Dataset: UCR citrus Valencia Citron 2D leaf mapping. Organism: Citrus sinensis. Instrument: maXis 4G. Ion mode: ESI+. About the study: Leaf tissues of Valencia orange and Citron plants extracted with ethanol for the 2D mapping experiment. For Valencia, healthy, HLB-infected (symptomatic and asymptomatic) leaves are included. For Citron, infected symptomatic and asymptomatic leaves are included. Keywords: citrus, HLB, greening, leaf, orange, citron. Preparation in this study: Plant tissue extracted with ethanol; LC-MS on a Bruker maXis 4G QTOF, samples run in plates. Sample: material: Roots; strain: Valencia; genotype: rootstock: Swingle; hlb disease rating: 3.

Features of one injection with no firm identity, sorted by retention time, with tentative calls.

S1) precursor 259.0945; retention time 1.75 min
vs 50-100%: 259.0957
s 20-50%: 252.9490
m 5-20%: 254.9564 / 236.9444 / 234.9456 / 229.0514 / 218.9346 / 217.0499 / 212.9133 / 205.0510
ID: Ion formula C15H15O4+; adduct and structure open. This scan alone may not settle the call.

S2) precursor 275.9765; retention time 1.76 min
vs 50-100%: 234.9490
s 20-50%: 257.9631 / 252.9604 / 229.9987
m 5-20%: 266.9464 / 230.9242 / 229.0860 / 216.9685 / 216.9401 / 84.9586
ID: Ranked ion formulas (unconfirmed): C9H8Cl2N3OS+ 0.09.

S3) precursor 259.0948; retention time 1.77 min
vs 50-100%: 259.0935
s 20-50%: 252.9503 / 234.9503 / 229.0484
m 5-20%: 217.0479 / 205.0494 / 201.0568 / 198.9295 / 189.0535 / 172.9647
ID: Neutral losses: C3H6 to 217.0479.

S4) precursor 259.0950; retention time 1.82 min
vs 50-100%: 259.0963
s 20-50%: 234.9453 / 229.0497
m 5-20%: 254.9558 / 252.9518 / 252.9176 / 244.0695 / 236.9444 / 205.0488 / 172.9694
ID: Ion formula C15H15O4+; adduct and structure open. This scan alone may not settle the call.

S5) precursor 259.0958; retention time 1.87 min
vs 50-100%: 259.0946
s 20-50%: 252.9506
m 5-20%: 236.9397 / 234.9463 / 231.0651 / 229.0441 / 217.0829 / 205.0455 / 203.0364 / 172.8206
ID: Ion formula C15H15O4+; adduct and structure open. This scan alone may not settle the call. Much of the strong signal is not assigned to this ion.

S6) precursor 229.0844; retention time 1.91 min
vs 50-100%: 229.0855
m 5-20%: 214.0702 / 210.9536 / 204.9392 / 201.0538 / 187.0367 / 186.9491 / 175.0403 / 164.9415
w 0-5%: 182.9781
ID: Ion formula C14H13O3+; adduct and structure open. This scan alone may not settle the call.

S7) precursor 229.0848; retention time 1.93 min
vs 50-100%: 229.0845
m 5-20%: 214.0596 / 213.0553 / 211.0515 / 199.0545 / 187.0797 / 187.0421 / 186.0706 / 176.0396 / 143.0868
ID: Ion formula C14H13O3+; adduct and structure open. This scan alone may not settle the call.

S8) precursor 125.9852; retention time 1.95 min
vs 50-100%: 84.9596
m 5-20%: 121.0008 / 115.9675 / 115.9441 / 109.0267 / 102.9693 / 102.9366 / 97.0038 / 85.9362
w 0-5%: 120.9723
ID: Likely inorganic or metal-containing ion.
